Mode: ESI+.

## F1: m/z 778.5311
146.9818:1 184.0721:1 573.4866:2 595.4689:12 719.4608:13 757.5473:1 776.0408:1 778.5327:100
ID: Tentative composition C42H78NNaO8P+. Elutes at 358 s.
Fragment ions: 778.5327 precursor; 719.4608 C39H69NaO8P+ loss of C3H9N; 146.9818 C2H5NaO4P+

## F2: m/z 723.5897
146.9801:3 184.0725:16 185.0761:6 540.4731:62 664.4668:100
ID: Tentative composition C39H82N2O7P+. What was isolated is the M+2 isotope of that ion. Elutes at 340 s.

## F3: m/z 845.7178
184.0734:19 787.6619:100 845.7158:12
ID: Tentative composition C48H97N2O9+. This ion alone may not settle the call. Elutes at 475 s.

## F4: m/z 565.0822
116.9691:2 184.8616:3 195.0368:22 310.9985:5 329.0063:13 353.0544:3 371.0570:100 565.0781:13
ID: Candidate ion formulas, none certain: C16H27N2O16P2+ (score 0.09, explains 89%). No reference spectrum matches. Elutes at 316 s.

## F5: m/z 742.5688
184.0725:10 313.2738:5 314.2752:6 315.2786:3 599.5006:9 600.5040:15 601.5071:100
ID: Tentative composition C42H81NO7P+. This scan alone may not settle the call. Elutes at 388 s.

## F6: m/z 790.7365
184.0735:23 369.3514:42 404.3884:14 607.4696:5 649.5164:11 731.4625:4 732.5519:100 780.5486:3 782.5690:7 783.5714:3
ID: Tentative composition C54H96NO2+. Elutes at 371 s.

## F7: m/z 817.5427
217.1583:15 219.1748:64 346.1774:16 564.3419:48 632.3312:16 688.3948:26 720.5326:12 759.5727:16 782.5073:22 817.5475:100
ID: Ion C48H73N4O7+, likely [M+NH4]+ of C48H69N3O7; structure open. Class: Benzene and substituted derivatives. Elutes at 325 s.
Fragment ions: 817.5475 precursor; 720.5326 C44H70N3O5+ loss of C4H3NO2; 688.3948 C40H54N3O7+; 632.3312 C36H46N3O7+; 564.3419 C33H46N3O5+; 346.1774 C18H24N3O4+; 219.1748 C15H23O+; 217.1583 C15H21O+
Structure candidates for C48H69N3O7 [M+NH4]+, most likely first: CC(C)(C)c1cc(Cn2c(=O)n(Cc3cc(C(C)(C)C)c(O)c(C(C)(C)C)c3)c(=O)n(C(O)c3cc(C(C)(C)C)c(O)c(C(C)(C)C)c3)c2=O)cc(C(C)(C)C)c1O (in silico) 12%; CC(C)(C)c1cc(Cn2c(=O)n(Cc3cc(C(C)(C)C)c(O)c(C(C)(C)C)c3)c(=O)n(Cc3cc(C(C)(C)C)c(O)c(C(C)(C)CO)c3)c2=O)cc(C(C)(C)C)c1O (in silico) 4%; other 84%

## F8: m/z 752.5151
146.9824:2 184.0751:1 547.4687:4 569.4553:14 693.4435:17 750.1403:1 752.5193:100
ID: Composition C40H76NNaO8P+; not identified further. Class: Glycerophospholipids. Elutes at 347 s.
Fragment ions: 752.5193 precursor; 146.9824 C2H5NaO4P+

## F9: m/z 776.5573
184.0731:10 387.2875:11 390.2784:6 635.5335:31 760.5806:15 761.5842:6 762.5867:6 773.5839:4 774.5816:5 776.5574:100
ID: Composition C45H79NO7P+; not identified further. Class: Glycerophospholipids. This scan alone may not settle the call. Elutes at 412 s.
Fragment ions: 776.5574 precursor; 184.0731 C5H15NO4P+

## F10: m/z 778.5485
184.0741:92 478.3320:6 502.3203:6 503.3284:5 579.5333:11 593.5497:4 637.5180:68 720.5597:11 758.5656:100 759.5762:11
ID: Tentative composition C43H82KNO6P+. This ion alone may not settle the call. Elutes at 393 s.

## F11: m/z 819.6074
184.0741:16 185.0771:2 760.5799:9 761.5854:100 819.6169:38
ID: Lipid PC O-40:7 (C48H84NO7P, [M+H]+); chains and positions are not fixed. What was isolated is the M+1 isotope of that ion. Elutes at 409 s.

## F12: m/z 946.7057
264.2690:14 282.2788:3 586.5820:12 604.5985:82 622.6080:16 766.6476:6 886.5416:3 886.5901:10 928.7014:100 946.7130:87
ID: Losses from the precursor: H2O to 928.7014, C12H20O10 to 622.6080. No confident formula. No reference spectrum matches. Elutes at 463 s.

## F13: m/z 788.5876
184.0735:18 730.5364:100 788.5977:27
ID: Tentative composition C42H83N3O8P+. Elutes at 347 s.
Fragment ions: 788.5977 precursor; 730.5364 C40H77NO8P+ loss of C2H6N2; 184.0735 C5H15NO4P+
Structure candidates for C42H82N3O8P [M+H]+, most likely first: CCCCCCCCCCCCCCCC(=O)OCC(COP(=O)([O-])OCC[N+](C)(C)C)OC(=O)CCCCCCCCCCCCC1(CCCC)N=N1 14%; CCCCCCCCCCCCCCCCCC(=O)OCC(COP(=O)([O-])OCC[N+](C)(C)C)OC(=O)CCCCCCCCCCC1(CCCC)N=N1 5%; CCCCCCCCCCCCCCCCCC(=O)OCC(COP(=O)([O-])OCC[N+](C)(C)C)OC(=O)CCCCC1(CCCCCCCCCC)N=N1 3%; other 78%

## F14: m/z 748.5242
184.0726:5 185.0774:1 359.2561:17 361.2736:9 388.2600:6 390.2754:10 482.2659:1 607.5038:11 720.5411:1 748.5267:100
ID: Composition C43H75NO7P+; not identified further. Class: Glycerophospholipids. Elutes at 388 s.
Fragment ions: 748.5267 precursor; 482.2659 C25H41NO6P+; 390.2754 C20H41NO4P+; 388.2600 C20H39NO4P+; 361.2736 C23H37O3+; 184.0726 C9H12O4+•

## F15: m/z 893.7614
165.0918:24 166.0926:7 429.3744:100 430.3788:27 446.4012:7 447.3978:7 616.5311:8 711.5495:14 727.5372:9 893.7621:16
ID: Tentative composition C58H101O6+. This scan alone may not settle the call. Elutes at 339 s.
Fragment ions: 893.7621 precursor; 447.3978 C33H51+; 429.3744 C29H49O2+; 165.0918 C10H13O2+

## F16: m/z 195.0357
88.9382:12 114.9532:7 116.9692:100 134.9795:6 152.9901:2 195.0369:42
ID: Reads as inorganic or metal-containing ion. Elutes at 456 s.

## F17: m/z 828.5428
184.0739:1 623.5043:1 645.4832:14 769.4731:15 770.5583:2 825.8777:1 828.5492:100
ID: Composition C46H80NNaO8P+; not identified further. Elutes at 366 s.

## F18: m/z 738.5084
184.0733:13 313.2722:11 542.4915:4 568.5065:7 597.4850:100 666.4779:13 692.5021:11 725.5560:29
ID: Composition C41H73NO8P+; not identified further. Elutes at 368 s.

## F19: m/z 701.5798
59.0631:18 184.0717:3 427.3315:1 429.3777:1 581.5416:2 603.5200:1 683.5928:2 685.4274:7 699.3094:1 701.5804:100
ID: Tentative composition C43H77N2O5+. This ion alone may not settle the call. Elutes at 465 s.

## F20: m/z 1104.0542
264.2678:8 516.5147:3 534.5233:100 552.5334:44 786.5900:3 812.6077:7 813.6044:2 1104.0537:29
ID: Tentative composition C70H139N2O6+. Much of the strong signal is not assigned to this ion. Elutes at 438 s.

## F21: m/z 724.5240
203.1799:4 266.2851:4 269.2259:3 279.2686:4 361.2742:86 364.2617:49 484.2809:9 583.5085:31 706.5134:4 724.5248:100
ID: Tentatively the lipid PE O-36:5 (C41H74NO7P, [M+H]+). Elutes at 408 s.
Fragment ions: 724.5248 precursor; 583.5085 C39H67O3+; 484.2809 C25H43NO6P+; 364.2617 C18H39NO4P+; 361.2742 C23H37O3+; 279.2686 C19H35O+; 269.2259 C20H29+; 266.2851 C18H36N+; 203.1799 C15H23+

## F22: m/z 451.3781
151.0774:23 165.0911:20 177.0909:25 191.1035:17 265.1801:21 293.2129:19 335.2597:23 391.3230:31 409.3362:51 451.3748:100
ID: No confident formula. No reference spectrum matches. Elutes at 339 s.

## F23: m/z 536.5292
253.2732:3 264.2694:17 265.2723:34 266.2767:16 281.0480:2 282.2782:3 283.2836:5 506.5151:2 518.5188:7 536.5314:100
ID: Tentative composition C35H68NO2+. What was isolated is the M+2 isotope of that ion. Elutes at 436 s.

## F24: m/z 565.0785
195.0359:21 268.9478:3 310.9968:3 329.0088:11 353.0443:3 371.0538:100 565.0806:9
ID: Candidate ion formulas, none certain: C16H27N2O16P2+ (score 0.08, explains 96%). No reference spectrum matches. Elutes at 469 s.

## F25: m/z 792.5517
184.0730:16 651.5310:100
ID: Tentative composition C45H79NO8P+. Class: Glycerophospholipids. Elutes at 419 s.
Fragment ions: 184.0730 C5H15NO4P+

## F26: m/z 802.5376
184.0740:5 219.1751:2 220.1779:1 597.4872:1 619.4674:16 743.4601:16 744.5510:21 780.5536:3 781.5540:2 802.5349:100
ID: Tentatively the lipid PC 38:8 (C46H76NO8P, [M+H]+). Elutes at 363 s.
Fragment ions: 802.5349 precursor; 219.1751 C15H23O+; 184.0740 C5H15NO4P+

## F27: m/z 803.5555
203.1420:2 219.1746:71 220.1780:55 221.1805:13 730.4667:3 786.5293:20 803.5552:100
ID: [M+NH4]+ of C48H69N3O6; best candidate, uncertain: Irganox 3114, CC(C)(C)c1cc(Cn2c(=O)n(Cc3cc(C(C)(C)C)c(O)c(C(C)(C)C)c3)c(=O)n(Cc3cc(C(C)(C)C)c(O)c(C(C)(C)C)c3)c2=O)cc(C(C)(C)C)c1O. What was isolated is the M+2 isotope of that ion. Elutes at 346 s.

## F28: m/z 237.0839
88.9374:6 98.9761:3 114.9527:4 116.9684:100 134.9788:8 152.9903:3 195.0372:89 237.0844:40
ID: Likely calcium adduct ion: CaC8H21O3S+. Elutes at 463 s.

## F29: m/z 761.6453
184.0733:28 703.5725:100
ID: Probably SM 38:0;O2, C43H89N2O6P, as [M+H]+. Elutes at 358 s.
Fragment ions: 703.5725 C39H80N2O6P+ loss of C4H10; 184.0733 C5H15NO4P+

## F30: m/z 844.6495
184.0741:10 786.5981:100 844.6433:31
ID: Tentative composition C49H92NNaO6P+. This ion alone may not settle the call. Much of the strong signal is not assigned to this ion. Elutes at 477 s.

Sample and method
Sample origin: Homo sapiens
Study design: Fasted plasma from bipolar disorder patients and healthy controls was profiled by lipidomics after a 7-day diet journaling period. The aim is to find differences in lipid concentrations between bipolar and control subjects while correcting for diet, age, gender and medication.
Clinical group: healthy control
Method: positive mode QTOF
Material: fasted plasma
Project: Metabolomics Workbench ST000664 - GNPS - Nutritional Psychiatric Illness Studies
